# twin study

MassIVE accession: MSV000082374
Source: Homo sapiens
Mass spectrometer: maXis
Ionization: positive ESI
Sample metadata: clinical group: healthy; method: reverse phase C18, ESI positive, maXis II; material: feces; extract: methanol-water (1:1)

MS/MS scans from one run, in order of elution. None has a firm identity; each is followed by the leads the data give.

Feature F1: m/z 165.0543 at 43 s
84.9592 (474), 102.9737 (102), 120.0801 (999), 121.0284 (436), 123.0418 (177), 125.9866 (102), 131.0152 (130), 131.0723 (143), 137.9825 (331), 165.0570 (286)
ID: Unassigned.

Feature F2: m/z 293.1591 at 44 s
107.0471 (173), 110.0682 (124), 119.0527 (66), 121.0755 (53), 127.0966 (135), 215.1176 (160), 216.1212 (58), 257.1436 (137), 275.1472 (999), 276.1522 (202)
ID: Formula candidates: C13H25O7+ 0.42. Losses from the precursor: H2O to 275.1472. Small ions: 121.0755 C7H9N2+.

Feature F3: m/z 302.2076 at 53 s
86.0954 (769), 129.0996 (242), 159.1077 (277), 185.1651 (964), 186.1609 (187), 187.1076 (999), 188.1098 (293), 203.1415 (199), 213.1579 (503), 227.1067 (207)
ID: Small ions: 86.0954 C5H12N+.

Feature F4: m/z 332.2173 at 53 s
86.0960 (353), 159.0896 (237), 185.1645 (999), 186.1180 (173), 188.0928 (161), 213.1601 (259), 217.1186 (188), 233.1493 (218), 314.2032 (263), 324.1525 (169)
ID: Ion formula probably C15H30N3O5+.

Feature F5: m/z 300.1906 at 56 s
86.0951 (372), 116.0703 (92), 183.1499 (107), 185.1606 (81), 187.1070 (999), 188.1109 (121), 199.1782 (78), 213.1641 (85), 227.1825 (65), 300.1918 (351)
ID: C14H26N3O4+; most likely C14H25N3O4 as [M+H]+. No structure assigned. Likely class: Carboxylic acids and derivatives. Confidence 0.77.
Structure candidates for C14H25N3O4 [M+H]+, most likely first: Leu-Ala-Pro, CC(C)CC(N)C(=O)NC(C)C(=O)N1CCCC1C(=O)O, p=20%; Ile-Ala-Pro, CCC(C)C(N)C(=O)NC(C)C(=O)N1CCCC1C(=O)O, p=13%; Ile-Pro-Ala, CCC(C)C(N)C(=O)N1CCCC1C(=O)NC(C)C(=O)O, p=8%; Leu-Pro-Ala, CC(C)CC(N)C(=O)N1CCCC1C(=O)NC(C)C(=O)O, p=6%; something else, p=53%
Annotated peaks: 86.0951 C5H12N+; 116.0703 C5H10NO2+; 187.1070 C8H15N2O3+; 300.1918 C14H26N3O4+ precursor

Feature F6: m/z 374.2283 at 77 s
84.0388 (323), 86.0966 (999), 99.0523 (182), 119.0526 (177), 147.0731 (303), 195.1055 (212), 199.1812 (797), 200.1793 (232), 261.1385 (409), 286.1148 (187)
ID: Ion formula probably C17H32N3O6+.

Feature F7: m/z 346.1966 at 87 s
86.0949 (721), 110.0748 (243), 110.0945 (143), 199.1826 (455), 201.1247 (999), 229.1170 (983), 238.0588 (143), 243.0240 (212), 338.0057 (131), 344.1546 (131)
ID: Ion formula probably C15H28N3O6+.

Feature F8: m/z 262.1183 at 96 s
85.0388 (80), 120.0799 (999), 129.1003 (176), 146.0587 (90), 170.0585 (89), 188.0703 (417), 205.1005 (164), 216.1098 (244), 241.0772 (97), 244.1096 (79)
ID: C13H16N3O3+; most likely C13H15N3O3 as [M+H]+. No structure assigned. Confidence 0.89.
Structure candidates for C13H15N3O3 [M+H]+, most likely first: Glycyl-tryptophan, NCC(=O)NC(Cc1c[nH]c2ccccc12)C(=O)O, p=39%; something else, p=61%
Annotated peaks: 85.0388 C3H5N2O+; 120.0799 C8H10N+; 146.0587 C9H8NO+; 170.0585 C11H8NO+ (loss of C2H8N2O2); 188.0703 C11H10NO2+ (loss of C2H6N2O)

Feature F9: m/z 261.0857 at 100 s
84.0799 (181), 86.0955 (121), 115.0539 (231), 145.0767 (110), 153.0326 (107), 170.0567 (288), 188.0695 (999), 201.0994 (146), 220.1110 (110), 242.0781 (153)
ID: Ion formula probably C13H13N2O4+. This scan alone may not settle the call. Confidence 0.65.
Structure candidates for C13H12N2O4 [M+H]+, most likely first: O=C(O)C1Cc2c([nH]c3ccccc23)C(C(=O)O)N1, p=11%; something else, p=89%
Annotated peaks: 115.0539 C9H7+; 170.0567 C8H10O4+•; 188.0695 C11H10NO2+ (loss of C2H3NO2)

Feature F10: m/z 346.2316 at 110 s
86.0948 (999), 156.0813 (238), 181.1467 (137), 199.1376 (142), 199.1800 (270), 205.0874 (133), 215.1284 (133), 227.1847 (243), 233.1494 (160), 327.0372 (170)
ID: Ion formula probably C16H32N3O5+. This scan alone may not settle the call. Some main peaks are unassigned, so the spectrum may be mixed.

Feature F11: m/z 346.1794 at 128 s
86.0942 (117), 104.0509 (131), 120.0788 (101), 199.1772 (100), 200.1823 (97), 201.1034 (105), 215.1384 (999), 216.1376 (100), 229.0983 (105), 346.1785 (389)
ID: Ion formula probably C15H28N3O4S+. Confidence 0.57.
Structure candidates for C15H27N3O4S [M+H]+, most likely first: Met-Pro-Val, CSCCC(N)C(=O)N1CCCC1C(=O)NC(C(=O)O)C(C)C, p=22%; CCCC(NC(=O)C1CCCN1C(=O)C(N)CCSC)C(=O)O (in silico), p=4%; something else, p=74%
Annotated peaks: 215.1384 C10H19N2O3+; 216.1376 C14H18NO+; 346.1785 C15H28N3O4S+ precursor

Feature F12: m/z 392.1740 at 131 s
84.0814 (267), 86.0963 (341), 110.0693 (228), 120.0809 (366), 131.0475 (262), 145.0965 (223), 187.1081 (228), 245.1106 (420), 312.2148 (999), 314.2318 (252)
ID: Small ions: 145.0965 C6H13N2O2+, 120.0809 C8H10N+, 86.0963 C5H12N+.

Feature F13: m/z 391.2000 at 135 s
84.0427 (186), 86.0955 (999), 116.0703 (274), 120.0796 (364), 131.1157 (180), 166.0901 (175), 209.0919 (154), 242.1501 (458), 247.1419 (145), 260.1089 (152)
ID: Small ions: 120.0796 C8H10N+, 116.0703 C5H10NO2+, 86.0955 C5H12N+.

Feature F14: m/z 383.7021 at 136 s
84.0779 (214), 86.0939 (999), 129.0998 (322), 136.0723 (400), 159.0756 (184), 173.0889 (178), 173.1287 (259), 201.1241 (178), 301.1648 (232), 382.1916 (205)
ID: Small ions: 159.0756 C6H11N2O3+.

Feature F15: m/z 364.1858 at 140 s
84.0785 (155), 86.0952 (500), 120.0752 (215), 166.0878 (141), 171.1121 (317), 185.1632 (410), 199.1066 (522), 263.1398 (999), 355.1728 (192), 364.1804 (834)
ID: Small ions: 171.1121 C8H15N2O2+.

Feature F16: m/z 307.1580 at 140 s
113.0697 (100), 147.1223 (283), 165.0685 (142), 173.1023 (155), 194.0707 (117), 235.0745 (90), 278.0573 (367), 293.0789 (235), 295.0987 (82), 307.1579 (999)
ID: Reads as metal adduct ion. Confidence 0.56.

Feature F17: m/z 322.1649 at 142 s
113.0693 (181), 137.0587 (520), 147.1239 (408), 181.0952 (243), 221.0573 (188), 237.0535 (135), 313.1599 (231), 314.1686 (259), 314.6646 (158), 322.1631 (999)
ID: Ion formula probably C17H24NO5+.

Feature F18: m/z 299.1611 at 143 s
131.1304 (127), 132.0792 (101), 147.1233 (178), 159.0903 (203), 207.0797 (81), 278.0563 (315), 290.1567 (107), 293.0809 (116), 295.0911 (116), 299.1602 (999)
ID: Small ions: 147.1233 C5H15N4O+.

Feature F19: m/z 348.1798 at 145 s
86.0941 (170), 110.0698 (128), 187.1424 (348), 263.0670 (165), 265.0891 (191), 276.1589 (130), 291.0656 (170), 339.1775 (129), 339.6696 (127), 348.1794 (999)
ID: Not annotated.

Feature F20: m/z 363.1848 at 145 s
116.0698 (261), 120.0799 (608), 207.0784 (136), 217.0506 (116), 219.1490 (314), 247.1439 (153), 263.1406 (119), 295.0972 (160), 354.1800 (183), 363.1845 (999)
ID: Small ions: 120.0799 C8H10N+, 116.0698 C5H10NO2+.

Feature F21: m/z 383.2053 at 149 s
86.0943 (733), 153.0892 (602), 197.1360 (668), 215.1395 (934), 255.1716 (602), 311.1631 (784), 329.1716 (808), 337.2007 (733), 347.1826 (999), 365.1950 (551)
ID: Losses from the precursor: 2 H2O to 347.1826, 3 H2O to 329.1716.

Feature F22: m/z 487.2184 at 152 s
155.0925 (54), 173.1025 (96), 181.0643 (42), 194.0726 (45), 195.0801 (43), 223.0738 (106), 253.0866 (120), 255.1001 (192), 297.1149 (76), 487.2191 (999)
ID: Small ions: 173.1025 C6H13N4O2+.

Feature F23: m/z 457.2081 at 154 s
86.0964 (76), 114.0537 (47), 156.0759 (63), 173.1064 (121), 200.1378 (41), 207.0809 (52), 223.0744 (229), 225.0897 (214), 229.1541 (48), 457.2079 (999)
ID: Small ions: 173.1064 C11H13N2+, 156.0759 C6H10N3O2+, 86.0964 C5H12N+.

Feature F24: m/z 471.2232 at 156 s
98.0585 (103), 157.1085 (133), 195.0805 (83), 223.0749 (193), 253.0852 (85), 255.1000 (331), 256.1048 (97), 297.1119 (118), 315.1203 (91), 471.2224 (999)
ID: Ion formula probably C24H31N4O6+. Another ion of the same compound would help confirm this. Confidence 0.50.
Annotated peaks: 157.1085 C6H13N4O+; 195.0805 C14H11O+; 223.0749 C15H11O2+; 253.0852 C16H13O3+; 255.1000 C16H15O3+; 297.1119 C18H17O4+; 471.2224 C24H31N4O6+ precursor

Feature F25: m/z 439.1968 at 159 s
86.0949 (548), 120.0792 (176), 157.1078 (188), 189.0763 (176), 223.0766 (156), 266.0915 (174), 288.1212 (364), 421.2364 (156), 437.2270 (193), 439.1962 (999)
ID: Small ions: 157.1078 C6H13N4O+.

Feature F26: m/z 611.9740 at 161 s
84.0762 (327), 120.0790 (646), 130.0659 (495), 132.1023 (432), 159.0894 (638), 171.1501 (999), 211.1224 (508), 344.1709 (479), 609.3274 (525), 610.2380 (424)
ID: Not annotated.

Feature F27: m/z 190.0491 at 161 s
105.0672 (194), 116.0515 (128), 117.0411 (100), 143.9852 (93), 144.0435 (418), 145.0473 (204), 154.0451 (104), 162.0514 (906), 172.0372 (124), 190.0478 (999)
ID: Ion formula probably C10H8NO3+. This scan alone may not settle the call.

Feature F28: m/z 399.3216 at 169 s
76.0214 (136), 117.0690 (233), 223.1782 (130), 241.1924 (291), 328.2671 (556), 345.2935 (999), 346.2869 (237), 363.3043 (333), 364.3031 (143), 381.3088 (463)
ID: Losses from the precursor: H2O to 381.3088. Small ions: 117.0690 C9H9+.

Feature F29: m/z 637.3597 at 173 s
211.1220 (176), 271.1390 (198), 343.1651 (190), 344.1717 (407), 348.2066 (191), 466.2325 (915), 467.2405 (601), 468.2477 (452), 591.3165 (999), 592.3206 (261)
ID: Ion formula probably C35H49N4O7+. Confidence 0.69.
Annotated peaks: 211.1220 C14H15N2+; 271.1390 C11H19N4O4+; 343.1651 C19H23N2O4+; 344.1717 C19H24N2O4+•; 348.2066 C22H26N3O+; 466.2325 C26H32N3O5+; 467.2405 C28H35O6+; 468.2477 C26H34N3O5+; 591.3165 C33H43N4O6+ (loss of C2H6O)

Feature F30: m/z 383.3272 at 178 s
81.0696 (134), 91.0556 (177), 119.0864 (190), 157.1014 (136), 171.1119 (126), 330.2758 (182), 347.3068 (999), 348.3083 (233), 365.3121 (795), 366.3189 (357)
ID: Small ions: 81.0696 C6H9+.

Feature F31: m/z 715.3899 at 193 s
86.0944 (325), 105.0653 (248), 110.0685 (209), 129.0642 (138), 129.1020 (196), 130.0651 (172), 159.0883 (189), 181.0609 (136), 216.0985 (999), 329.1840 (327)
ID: Small ions: 130.0651 C9H8N+, 129.1020 C6H13N2O+, 105.0653 C3H9N2O2+.

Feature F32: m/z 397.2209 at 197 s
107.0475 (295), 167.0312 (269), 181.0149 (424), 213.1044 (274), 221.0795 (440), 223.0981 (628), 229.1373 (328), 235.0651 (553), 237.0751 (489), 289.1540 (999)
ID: Not annotated.

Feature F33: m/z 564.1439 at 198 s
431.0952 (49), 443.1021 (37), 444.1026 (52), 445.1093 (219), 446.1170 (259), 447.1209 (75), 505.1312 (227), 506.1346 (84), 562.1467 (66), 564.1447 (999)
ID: Not annotated.

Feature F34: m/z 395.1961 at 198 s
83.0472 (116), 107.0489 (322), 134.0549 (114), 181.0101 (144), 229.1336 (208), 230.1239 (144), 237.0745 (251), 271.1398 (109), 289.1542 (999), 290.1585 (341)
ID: C23H27N2O4+; most likely C23H26N2O4 as [M+H]+. No structure assigned. Confidence 0.80.
Annotated peaks: 107.0489 C7H7O+; 229.1336 C14H17N2O+; 289.1542 C16H21N2O3+
